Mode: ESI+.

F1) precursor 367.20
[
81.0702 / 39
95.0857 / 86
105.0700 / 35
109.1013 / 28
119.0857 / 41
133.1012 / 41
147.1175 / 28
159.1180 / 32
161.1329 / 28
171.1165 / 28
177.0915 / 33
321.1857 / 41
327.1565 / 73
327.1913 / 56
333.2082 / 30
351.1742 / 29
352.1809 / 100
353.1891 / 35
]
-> Fragments with one fitting formula: 171.1165 C13H15+, 161.1329 C12H17+, 147.1175 C11H15+, 133.1012 C10H13+, 119.0857 C9H11+, 109.1013 C8H13+, 105.0700 C8H9+, 95.0857 C7H11+, 81.0702 C6H9+. Formula: undetermined. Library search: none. RT 9.9 min.

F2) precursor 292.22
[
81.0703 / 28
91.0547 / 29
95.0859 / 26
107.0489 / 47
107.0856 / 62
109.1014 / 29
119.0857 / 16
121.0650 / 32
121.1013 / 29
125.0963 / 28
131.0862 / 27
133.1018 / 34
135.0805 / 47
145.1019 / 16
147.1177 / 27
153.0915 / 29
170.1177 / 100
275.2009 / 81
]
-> Fragments with one fitting formula: 91.0547 C7H7+, 81.0703 C6H9+. Possible markers: 91.0547 (benzyl or tropylium). Formula: undetermined. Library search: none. RT 9.9 min.

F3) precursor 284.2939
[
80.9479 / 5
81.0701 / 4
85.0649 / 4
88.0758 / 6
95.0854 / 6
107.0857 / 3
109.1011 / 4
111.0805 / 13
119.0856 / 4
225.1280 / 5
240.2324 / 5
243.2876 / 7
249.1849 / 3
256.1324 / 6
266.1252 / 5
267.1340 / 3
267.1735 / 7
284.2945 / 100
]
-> Fragments with one fitting formula: 88.0758 C4H10NO+, 81.0701 C6H9+. Formula: undetermined. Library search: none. RT 9.9 min.

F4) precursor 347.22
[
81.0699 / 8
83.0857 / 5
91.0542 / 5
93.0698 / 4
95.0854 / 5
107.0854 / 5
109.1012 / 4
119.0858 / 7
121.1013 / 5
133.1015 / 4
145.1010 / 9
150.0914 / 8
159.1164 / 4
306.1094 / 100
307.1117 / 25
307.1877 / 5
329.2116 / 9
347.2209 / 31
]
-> Fragments with one fitting formula: 145.1010 C11H13+, 119.0858 C9H11+, 81.0699 C6H9+. Formula: undetermined. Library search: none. RT 9.9 min.

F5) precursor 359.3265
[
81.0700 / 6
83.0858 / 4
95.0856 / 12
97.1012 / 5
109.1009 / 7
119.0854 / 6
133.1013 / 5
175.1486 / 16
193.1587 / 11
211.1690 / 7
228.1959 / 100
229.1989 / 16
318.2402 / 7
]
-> Fragments with one fitting formula: 133.1013 C10H13+, 119.0854 C9H11+, 109.1009 C8H13+, 97.1012 C7H13+, 95.0856 C7H11+, 81.0700 C6H9+. Formula: undetermined. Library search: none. RT 10.0 min.

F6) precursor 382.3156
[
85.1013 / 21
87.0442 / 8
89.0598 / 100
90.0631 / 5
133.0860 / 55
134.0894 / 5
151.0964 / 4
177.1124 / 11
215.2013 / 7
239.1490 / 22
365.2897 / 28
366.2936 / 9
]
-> Fragments with one fitting formula: 89.0598 C4H9O2+, 87.0442 C4H7O2+, 85.1013 C6H13+. Possible markers: 89.0598 (polyethylene glycol unit). Formula: undetermined. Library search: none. RT 10.0 min.

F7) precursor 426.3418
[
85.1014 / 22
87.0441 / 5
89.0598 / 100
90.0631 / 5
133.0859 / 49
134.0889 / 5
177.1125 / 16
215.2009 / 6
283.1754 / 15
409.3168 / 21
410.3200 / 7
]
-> Fragments with one fitting formula: 89.0598 C4H9O2+, 85.1014 C6H13+. Possible markers: 89.0598 (polyethylene glycol unit). Formula: undetermined. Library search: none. RT 10.0 min.

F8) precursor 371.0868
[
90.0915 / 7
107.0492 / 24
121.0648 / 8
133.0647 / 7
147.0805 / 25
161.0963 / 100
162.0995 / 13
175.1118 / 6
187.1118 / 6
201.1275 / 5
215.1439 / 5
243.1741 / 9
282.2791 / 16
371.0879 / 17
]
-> Fragments with one fitting formula: 90.0915 C4H12NO+. Formula: undetermined. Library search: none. RT 10.0 min.

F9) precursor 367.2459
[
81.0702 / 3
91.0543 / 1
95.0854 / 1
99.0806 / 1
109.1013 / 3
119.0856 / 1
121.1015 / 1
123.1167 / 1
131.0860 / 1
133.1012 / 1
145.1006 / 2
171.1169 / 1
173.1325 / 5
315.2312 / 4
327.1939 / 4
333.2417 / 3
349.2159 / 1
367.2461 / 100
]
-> Fragments with one fitting formula: 173.1325 C13H17+, 171.1169 C13H15+, 145.1006 C11H13+, 133.1012 C10H13+, 131.0860 C10H11+, 123.1167 C9H15+, 121.1015 C9H13+, 119.0856 C9H11+, 109.1013 C8H13+, 95.0854 C7H11+, 91.0543 C7H7+, 81.0702 C6H9+. Possible markers: 91.0543 (benzyl or tropylium). Formula: undetermined. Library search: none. RT 10.1 min.

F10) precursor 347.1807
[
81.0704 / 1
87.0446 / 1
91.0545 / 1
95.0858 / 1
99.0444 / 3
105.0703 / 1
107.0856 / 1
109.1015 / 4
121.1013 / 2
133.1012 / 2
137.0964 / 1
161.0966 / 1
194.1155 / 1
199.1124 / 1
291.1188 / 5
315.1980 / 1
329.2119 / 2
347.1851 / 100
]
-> Fragments with one fitting formula: 137.0964 C9H13O+, 133.1012 C10H13+, 121.1013 C9H13+, 109.1015 C8H13+, 107.0856 C8H11+, 105.0703 C8H9+, 99.0444 C5H7O2+, 95.0858 C7H11+, 91.0545 C7H7+, 87.0446 C4H7O2+, 81.0704 C6H9+. Possible markers: 91.0545 (benzyl or tropylium). Formula: undetermined. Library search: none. RT 10.1 min.

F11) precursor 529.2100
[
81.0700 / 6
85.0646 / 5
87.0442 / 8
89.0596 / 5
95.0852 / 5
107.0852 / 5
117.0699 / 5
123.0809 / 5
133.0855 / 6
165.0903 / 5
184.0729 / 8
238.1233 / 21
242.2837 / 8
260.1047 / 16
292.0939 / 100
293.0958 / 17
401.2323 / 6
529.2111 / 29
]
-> Fragments with one fitting formula: 123.0809 C8H11O+, 95.0852 C7H11+, 87.0442 C4H7O2+, 81.0700 C6H9+. Formula: undetermined. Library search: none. RT 10.2 min.

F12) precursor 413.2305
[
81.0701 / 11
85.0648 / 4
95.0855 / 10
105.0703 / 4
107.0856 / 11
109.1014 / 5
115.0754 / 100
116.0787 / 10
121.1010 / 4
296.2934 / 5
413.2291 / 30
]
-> Fragments with one fitting formula: 107.0856 C8H11+, 95.0855 C7H11+, 81.0701 C6H9+. Formula: undetermined. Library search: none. RT 10.2 min.

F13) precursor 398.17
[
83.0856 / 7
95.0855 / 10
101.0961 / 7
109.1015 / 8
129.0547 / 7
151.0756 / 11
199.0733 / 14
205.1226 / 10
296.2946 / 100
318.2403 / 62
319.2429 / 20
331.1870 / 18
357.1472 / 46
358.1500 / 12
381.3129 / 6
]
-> Fragments with one fitting formula: 109.1015 C8H13+, 95.0855 C7H11+, 83.0856 C6H11+. Formula: undetermined. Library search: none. RT 10.2 min.

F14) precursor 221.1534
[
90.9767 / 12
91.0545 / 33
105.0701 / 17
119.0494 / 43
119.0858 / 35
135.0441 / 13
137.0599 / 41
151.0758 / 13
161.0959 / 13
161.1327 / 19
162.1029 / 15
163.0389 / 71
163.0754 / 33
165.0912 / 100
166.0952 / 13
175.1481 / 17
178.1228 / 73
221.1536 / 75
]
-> Fragments with one fitting formula: 161.1327 C12H17+, 119.0858 C9H11+, 105.0701 C8H9+, 91.0545 C7H7+. Possible markers: 91.0545 (benzyl or tropylium). Formula: undetermined. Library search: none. RT 10.2 min.

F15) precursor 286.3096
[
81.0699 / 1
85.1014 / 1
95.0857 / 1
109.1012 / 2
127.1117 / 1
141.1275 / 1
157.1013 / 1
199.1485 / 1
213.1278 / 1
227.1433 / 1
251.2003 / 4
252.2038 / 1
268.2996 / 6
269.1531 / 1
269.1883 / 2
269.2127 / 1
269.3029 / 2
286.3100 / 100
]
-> Fragments with one fitting formula: 85.1014 C6H13+, 81.0699 C6H9+. Formula: undetermined. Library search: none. RT 10.3 min.

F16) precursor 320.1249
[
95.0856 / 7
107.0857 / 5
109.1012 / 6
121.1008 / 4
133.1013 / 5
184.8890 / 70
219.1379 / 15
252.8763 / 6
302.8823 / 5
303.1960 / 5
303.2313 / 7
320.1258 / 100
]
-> Fragments with one fitting formula: 133.1013 C10H13+, 121.1008 C9H13+, 109.1012 C8H13+, 107.0857 C8H11+, 95.0856 C7H11+. Formula: undetermined. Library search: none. RT 10.3 min.

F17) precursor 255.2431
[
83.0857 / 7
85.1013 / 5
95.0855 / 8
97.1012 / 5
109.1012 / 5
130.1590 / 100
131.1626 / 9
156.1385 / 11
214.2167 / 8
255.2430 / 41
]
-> Fragments with one fitting formula: 130.1590 C8H20N+, 109.1012 C8H13+, 95.0855 C7H11+, 85.1013 C6H13+, 83.0857 C6H11+. Formula: undetermined. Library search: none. RT 10.3 min.

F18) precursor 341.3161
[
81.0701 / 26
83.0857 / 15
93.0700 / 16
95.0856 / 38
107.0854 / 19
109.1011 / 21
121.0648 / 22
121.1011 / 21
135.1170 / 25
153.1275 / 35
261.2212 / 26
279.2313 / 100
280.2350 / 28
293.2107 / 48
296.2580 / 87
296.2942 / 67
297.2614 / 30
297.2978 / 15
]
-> Fragments with one fitting formula: 135.1170 C10H15+, 121.1011 C9H13+, 109.1011 C8H13+, 107.0854 C8H11+, 95.0856 C7H11+, 93.0700 C7H9+, 83.0857 C6H11+, 81.0701 C6H9+. Formula: undetermined. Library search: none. RT 10.3 min.

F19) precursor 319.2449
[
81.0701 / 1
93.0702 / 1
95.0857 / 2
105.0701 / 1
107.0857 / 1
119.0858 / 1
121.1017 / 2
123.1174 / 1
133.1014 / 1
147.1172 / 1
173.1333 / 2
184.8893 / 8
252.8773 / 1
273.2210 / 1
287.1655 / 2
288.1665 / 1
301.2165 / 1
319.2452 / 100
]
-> Fragments with one fitting formula: 173.1333 C13H17+, 147.1172 C11H15+, 133.1014 C10H13+, 123.1174 C9H15+, 121.1017 C9H13+, 119.0858 C9H11+, 107.0857 C8H11+, 105.0701 C8H9+, 95.0857 C7H11+, 93.0702 C7H9+, 81.0701 C6H9+. Formula: undetermined. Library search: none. RT 10.3 min.

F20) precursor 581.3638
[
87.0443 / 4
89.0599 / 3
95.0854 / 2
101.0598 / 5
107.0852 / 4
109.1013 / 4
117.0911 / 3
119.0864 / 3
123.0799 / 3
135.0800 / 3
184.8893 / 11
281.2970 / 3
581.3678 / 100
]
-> Fragments with one fitting formula: 119.0864 C9H11+, 109.1013 C8H13+, 107.0852 C8H11+, 95.0854 C7H11+, 89.0599 C4H9O2+, 87.0443 C4H7O2+. Possible markers: 89.0599 (polyethylene glycol unit). Formula: undetermined. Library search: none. RT 10.4 min.

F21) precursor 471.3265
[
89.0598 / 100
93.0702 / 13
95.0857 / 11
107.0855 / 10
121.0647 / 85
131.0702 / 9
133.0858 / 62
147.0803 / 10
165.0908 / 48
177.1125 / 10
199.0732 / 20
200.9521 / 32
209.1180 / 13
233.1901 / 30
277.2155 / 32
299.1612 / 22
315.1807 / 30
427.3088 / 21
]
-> Fragments with one fitting formula: 107.0855 C8H11+, 95.0857 C7H11+, 93.0702 C7H9+, 89.0598 C4H9O2+. Possible markers: 89.0598 (polyethylene glycol unit). Formula: undetermined. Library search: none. RT 10.4 min.

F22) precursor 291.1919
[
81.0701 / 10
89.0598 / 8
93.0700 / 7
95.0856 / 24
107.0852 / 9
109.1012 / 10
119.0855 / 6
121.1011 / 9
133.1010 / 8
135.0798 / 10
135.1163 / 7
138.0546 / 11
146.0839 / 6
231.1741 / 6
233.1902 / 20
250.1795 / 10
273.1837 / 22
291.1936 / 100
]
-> Fragments with one fitting formula: 135.1163 C10H15+, 121.1011 C9H13+, 109.1012 C8H13+, 107.0852 C8H11+, 95.0856 C7H11+, 93.0700 C7H9+, 89.0598 C4H9O2+, 81.0701 C6H9+. Possible markers: 89.0598 (polyethylene glycol unit). Formula: undetermined. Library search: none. RT 10.5 min.

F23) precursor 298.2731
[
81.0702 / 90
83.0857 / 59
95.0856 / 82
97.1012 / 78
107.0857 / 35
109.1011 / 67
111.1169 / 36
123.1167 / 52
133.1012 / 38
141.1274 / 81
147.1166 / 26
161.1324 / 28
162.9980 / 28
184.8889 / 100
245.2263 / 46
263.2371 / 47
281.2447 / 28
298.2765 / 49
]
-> Fragments with one fitting formula: 123.1167 C9H15+, 111.1169 C8H15+, 109.1011 C8H13+, 97.1012 C7H13+, 95.0856 C7H11+, 83.0857 C6H11+, 81.0702 C6H9+. Formula: undetermined. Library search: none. RT 10.5 min.

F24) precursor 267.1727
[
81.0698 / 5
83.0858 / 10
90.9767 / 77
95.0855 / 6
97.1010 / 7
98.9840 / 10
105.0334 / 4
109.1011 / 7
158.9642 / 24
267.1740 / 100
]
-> Fragments with one fitting formula: 109.1011 C8H13+, 97.1010 C7H13+, 95.0855 C7H11+, 83.0858 C6H11+, 81.0698 C6H9+. Formula: undetermined. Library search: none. RT 10.5 min.

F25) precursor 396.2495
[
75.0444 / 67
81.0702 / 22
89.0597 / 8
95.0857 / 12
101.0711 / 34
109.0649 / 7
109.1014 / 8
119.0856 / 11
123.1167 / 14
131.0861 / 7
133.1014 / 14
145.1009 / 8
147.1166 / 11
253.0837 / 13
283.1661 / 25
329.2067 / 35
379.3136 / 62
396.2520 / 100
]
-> Fragments with one fitting formula: 147.1166 C11H15+, 145.1009 C11H13+, 133.1014 C10H13+, 131.0861 C10H11+, 123.1167 C9H15+, 119.0856 C9H11+, 109.1014 C8H13+, 101.0711 C4H9N2O+, 95.0857 C7H11+, 89.0597 C4H9O2+, 81.0702 C6H9+, 75.0444 C3H7O2+. Formula: undetermined. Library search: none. RT 10.5 min.

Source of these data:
Source given for the study: environmental samples
Acquired on: Q Exactive
Preparation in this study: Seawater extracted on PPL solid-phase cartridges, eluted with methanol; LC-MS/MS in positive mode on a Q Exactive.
Method: positive mode
Material: seawater dissolved organic matter
Extract: PPL solid-phase extraction
Dataset: Marine DOM Hawaii K-Bay Survey
Keywords: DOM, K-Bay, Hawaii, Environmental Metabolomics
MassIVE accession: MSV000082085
